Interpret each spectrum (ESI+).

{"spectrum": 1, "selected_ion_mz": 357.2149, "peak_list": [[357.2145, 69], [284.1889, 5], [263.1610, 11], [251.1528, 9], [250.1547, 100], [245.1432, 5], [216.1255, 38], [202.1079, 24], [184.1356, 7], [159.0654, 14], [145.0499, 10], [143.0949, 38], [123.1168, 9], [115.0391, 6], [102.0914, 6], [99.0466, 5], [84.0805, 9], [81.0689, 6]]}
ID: Small ions: 145.0499 C6H9O4+, 123.1168 C9H15+, 115.0391 C5H7O3+, 102.0914 C5H12NO+, 84.0805 C5H10N+. No formula scored well. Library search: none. Elutes at 3.6 min.

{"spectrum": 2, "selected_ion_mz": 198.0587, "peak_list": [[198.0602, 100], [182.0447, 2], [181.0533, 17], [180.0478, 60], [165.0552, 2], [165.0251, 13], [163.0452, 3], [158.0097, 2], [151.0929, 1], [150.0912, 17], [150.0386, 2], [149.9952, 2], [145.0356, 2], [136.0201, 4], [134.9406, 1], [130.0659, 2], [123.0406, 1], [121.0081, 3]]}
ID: Precursor loses H2O to 180.0478. Candidate ion formulas, none certain: C9H12NO2S+ 0.86. Top candidate: [M+H]+ of C9H11NO2S. If C9H12NO2S+: peaks explained: 180.0478 C9H10NOS+, 150.0912 C9H12NO+. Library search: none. Elutes at 3.6 min.

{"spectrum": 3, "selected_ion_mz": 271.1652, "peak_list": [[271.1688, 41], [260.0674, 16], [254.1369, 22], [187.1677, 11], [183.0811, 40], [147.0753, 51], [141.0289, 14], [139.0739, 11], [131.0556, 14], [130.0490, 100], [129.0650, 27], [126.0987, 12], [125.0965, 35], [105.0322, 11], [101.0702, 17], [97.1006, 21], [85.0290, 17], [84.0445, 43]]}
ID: Ion formula C13H23N2O4+; adduct and structure open. Elutes at 3.7 min.

{"spectrum": 4, "selected_ion_mz": 380.2058, "peak_list": [[380.2059, 100, "C20H30NO6+ precursor"], [378.1144, 29], [302.1553, 12], [276.1386, 8, "C19H18NO+"], [275.1283, 49, "C16H19O4+"], [211.0732, 5], [177.1279, 25, "C12H17O+"], [173.0972, 8, "C12H13O+"], [167.0962, 4], [165.0694, 4, "C13H9+"], [159.1170, 5, "C12H15+"], [159.0795, 6], [149.0744, 7], [145.1044, 14], [139.0775, 6], [138.0900, 4], [117.0689, 20], [85.0276, 25, "C4H5O2+"]]}
ID: Tentative composition C20H30NO6+. This scan alone may not settle the call. Elutes at 3.7 min.

{"spectrum": 5, "selected_ion_mz": 395.1340, "peak_list": [[395.1328, 16, "C19H23O9+ precursor"], [393.1328, 14], [377.1268, 6], [359.1461, 6], [349.1282, 6, "C18H21O7+ loss of CH2O2"], [313.1092, 6], [249.0838, 5], [219.1026, 46, "C13H15O3+"], [204.0412, 5], [192.1002, 5], [191.1077, 100, "C12H15O2+"], [189.0901, 11], [173.0985, 33], [159.0266, 8], [145.1003, 29, "C11H13+"], [142.0241, 7], [141.0165, 31], [117.0685, 22]]}
ID: Tentative composition C19H23O9+. This scan alone may not settle the call. Elutes at 3.7 min.
Candidates for C19H24O10 [M+H-H2O]+, with the chance of each: CC(Cc1ccc(C(C)C(=O)OC2OC(C(=O)O)C(O)C(O)C2O)cc1)C(=O)O 25% | none of these 75%

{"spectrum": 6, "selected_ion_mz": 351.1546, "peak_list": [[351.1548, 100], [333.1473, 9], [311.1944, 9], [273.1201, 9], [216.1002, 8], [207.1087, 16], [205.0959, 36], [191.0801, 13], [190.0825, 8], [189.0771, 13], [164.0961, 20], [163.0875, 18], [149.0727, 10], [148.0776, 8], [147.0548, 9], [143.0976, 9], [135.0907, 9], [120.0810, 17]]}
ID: Tentative composition C17H23N2O6+. This scan alone may not settle the call. Elutes at 3.7 min.

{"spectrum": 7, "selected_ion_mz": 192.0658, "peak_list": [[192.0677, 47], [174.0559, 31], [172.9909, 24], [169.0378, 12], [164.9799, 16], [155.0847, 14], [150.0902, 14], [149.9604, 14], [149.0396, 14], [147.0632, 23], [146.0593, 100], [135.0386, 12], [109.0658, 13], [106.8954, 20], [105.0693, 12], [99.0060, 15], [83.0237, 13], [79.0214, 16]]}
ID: Likely formula C10H9NO3 ([M+H]+, ion C10H10NO3+). Elutes at 3.7 min.

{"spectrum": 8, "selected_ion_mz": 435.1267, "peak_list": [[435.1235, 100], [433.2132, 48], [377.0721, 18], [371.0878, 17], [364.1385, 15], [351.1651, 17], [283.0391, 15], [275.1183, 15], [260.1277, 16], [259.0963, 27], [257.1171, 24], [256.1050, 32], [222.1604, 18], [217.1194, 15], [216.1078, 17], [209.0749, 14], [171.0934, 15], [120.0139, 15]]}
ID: No formula scored well. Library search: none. Elutes at 3.8 min.

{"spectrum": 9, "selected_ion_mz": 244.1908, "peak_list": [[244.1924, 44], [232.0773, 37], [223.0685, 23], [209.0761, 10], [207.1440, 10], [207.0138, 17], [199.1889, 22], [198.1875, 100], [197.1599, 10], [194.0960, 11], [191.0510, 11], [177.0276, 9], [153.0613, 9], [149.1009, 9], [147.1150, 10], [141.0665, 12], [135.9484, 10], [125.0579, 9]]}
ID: Tentative composition C13H26NO3+. Elutes at 3.8 min.

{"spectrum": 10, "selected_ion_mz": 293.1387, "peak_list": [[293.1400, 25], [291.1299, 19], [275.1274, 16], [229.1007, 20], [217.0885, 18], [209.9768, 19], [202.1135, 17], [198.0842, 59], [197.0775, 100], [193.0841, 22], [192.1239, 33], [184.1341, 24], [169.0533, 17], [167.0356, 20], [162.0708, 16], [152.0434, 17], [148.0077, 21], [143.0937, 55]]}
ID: Ion formula C16H21O5+; adduct and structure open. This scan alone may not settle the call. Some main peaks are unassigned, so the spectrum may be mixed. Elutes at 3.8 min.

{"spectrum": 11, "selected_ion_mz": 361.1385, "peak_list": [[361.1383, 56, "C18H21N2O6+ precursor"], [344.1334, 7], [343.1248, 27], [325.1173, 11, "C18H17N2O4+ loss of 2 H2O"], [301.1177, 10, "C16H17N2O4+ loss of C2H4O2"], [300.1388, 25], [299.1392, 100, "C17H19N2O3+ loss of CH2O3"], [273.1292, 11], [271.1466, 6], [250.1493, 11], [242.1063, 12], [227.1167, 7], [227.0795, 8], [213.1040, 22], [211.1232, 8, "C14H15N2+"], [211.0893, 7], [178.0870, 6, "C10H12NO2+"], [141.0198, 7]]}
ID: Tentative composition C18H21N2O6+. This scan alone may not settle the call. Elutes at 3.8 min.

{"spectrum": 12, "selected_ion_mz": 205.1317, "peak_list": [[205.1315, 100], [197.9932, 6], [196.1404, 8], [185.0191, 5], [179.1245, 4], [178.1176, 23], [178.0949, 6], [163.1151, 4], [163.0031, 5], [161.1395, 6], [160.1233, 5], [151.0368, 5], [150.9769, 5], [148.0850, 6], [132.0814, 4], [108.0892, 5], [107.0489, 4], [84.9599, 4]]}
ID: Ion formula C10H18N2NaO+; adduct and structure open. This scan alone may not settle the call. Elutes at 3.9 min.

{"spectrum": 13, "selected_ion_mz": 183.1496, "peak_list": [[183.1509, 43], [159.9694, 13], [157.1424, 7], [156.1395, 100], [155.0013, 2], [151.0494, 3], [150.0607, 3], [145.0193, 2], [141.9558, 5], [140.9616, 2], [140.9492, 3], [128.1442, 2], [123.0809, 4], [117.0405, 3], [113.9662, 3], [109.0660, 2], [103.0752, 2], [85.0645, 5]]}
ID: Ion formula C10H19N2O+; adduct and structure open. This scan alone may not settle the call. Elutes at 3.9 min.

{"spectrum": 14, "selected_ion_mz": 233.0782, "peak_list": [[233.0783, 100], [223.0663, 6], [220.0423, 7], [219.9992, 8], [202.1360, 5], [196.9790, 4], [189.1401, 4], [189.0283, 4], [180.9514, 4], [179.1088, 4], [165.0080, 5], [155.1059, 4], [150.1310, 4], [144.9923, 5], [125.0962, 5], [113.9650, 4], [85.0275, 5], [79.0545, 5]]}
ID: Tentative composition C11H14NaO4+. This ion alone may not settle the call. Elutes at 3.9 min.

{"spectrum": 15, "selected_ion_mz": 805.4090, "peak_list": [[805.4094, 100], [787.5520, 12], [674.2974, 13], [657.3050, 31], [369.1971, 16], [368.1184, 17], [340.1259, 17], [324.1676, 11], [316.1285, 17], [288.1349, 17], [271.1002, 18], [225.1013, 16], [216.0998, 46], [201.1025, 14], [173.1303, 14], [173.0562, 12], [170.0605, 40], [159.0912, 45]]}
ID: Small ions: 173.0562 C6H9N2O4+, 159.0912 C10H11N2+. Commonly read as 159.0912 (tryptophan immonium), though other structures fit. No formula scored well. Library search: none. Elutes at 4.0 min.

{"spectrum": 16, "selected_ion_mz": 175.0971, "peak_list": [[172.0583, 4], [167.2126, 4], [165.0689, 6], [161.0814, 16, "C7H13O4+ loss of CH2"], [159.9684, 5], [152.0606, 5], [145.0640, 6], [143.0713, 100, "C7H11O3+ loss of CH4O"], [129.0573, 14], [115.0757, 38, "C6H11O2+ loss of C2H4O2"], [112.0487, 5], [111.0434, 56, "C6H7O2+ loss of C2H8O2"], [100.9922, 4], [97.0616, 4], [91.0414, 6], [88.0226, 5], [83.0495, 19, "C5H7O+ loss of C3H8O3"], [78.1074, 6]]}
ID: [M+H]+ of C8H14O4; best candidate, uncertain: Dimethyl adipate, COC(=O)CCCCC(=O)OC. This scan alone may not settle the call. Elutes at 4.0 min.
Candidates for C8H14O4 [M+H]+, with the chance of each: Dimethyl adipate, COC(=O)CCCCC(=O)OC 64% | none of these 36%

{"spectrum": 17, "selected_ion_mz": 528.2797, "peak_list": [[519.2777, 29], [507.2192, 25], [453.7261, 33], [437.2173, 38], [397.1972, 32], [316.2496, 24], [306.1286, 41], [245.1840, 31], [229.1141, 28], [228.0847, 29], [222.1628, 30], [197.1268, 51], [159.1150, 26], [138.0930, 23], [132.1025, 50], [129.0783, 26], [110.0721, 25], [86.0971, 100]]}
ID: Precursor loses C3H9NO2 to 437.2173. Small ions: 132.1025 C6H14NO2+, 86.0971 C5H12N+. Commonly read as 86.0971 (leucine or isoleucine immonium), though other structures fit. No formula scored well. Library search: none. Elutes at 4.0 min.

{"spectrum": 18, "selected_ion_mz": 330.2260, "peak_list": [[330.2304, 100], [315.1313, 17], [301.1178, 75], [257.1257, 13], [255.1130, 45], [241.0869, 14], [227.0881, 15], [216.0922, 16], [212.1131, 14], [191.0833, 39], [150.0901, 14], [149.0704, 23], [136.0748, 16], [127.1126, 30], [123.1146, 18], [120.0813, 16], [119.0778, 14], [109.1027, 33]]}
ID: Small ions: 120.0813 C8H10N+. Commonly read as 120.0813 (phenylalanine immonium), though other structures fit. No formula scored well. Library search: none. Elutes at 4.0 min.

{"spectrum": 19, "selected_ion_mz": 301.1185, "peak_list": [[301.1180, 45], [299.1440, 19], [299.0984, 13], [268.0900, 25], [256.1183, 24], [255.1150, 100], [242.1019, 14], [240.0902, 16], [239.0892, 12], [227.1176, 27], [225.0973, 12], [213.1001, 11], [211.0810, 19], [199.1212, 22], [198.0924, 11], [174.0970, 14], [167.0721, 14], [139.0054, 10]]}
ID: Tentative composition C16H17N2O4+. Elutes at 4.0 min.

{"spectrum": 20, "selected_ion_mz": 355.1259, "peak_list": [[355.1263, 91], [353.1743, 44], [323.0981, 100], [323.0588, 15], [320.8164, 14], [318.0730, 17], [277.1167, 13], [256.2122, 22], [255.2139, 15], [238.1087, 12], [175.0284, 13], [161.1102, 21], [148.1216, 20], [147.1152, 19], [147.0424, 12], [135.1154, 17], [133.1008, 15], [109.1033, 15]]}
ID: Tentative composition C17H20N2NaO5+. This scan alone may not settle the call. Elutes at 4.0 min.

{"spectrum": 21, "selected_ion_mz": 418.2221, "peak_list": [[418.2243, 21, "C23H32NO6+ precursor"], [398.1215, 2], [324.1692, 3], [319.6537, 4], [306.1566, 3], [295.9990, 3], [269.9313, 3], [257.1728, 7], [257.1276, 3], [256.1667, 25], [180.1072, 2], [168.0879, 5], [167.0857, 100, "C13H11+"], [165.0632, 4], [152.0599, 3], [143.0718, 2], [132.0839, 3], [104.1062, 3]]}
ID: Tentative composition C23H32NO6+. This scan alone may not settle the call. Elutes at 4.1 min.

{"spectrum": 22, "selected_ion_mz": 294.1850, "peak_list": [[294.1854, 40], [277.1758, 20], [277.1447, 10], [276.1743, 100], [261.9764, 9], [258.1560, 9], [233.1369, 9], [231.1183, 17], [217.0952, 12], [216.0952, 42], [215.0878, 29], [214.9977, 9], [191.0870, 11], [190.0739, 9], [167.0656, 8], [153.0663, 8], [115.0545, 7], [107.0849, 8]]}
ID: Likely formula C20H23NO ([M+H]+, ion C20H24NO+). Elutes at 4.1 min.

{"spectrum": 23, "selected_ion_mz": 278.1750, "peak_list": [[278.1760, 34, "C16H24NO3+ precursor"], [259.0692, 4], [233.1724, 10], [232.1695, 100, "C15H22NO+ loss of CH2O2"], [214.1615, 9], [202.1039, 3], [197.1164, 3], [179.0698, 4], [158.0937, 3], [144.0807, 4], [139.0763, 3], [130.1164, 4], [130.0651, 9, "C9H8N+"], [122.0934, 3], [120.0824, 11], [119.0707, 6, "C5H11O3+"], [117.0691, 4, "C9H9+"], [101.0251, 3]]}
ID: Likely formula C16H23NO3 ([M+H]+, ion C16H24NO3+). This scan alone may not settle the call. Elutes at 4.2 min.

{"spectrum": 24, "selected_ion_mz": 514.2181, "peak_list": [[496.2072, 8, "C26H30N3O7+ loss of H2O"], [452.0180, 4], [430.1796, 5], [396.1761, 5, "C18H26N3O7+"], [395.1800, 18], [394.1753, 100, "C22H24N3O4+"], [353.1653, 8], [352.1637, 24, "C17H24N2O6+•"], [205.0967, 12, "C11H13N2O2+"], [188.0710, 32, "C11H10NO2+"], [163.0915, 5], [162.0910, 62, "C10H12NO+"], [149.0254, 6], [146.0600, 7, "C9H8NO+"], [144.0767, 5, "C5H10N3O2+"], [134.0948, 11], [120.0805, 19, "C8H10N+"], [91.0541, 4, "C7H7+"]]}
ID: Likely formula C26H31N3O8 ([M+H]+, ion C26H32N3O8+). Elutes at 4.2 min.
Candidates for C26H31N3O8 [M+H]+, with the chance of each: O=C(O)C(Cc1c[nH]c2ccccc12)NC(=O)C(Cc1ccccc1)NC1OC(CO)C(O)C(O)C1O (in silico) 17% | none of these 83%

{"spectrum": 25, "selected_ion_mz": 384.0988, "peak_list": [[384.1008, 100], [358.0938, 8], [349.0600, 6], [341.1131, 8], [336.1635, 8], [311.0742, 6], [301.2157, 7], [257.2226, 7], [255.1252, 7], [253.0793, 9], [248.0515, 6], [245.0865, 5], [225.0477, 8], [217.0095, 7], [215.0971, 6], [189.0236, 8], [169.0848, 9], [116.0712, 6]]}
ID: Tentative composition C17H19N3NaO4S+. This scan alone may not settle the call. Elutes at 4.2 min.

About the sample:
Organism: Homo sapiens
Instrument: maXis 4G
Preparation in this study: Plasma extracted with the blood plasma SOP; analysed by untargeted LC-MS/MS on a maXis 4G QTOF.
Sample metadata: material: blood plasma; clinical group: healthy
Data set: Nobel twin study blood plasma
Accession: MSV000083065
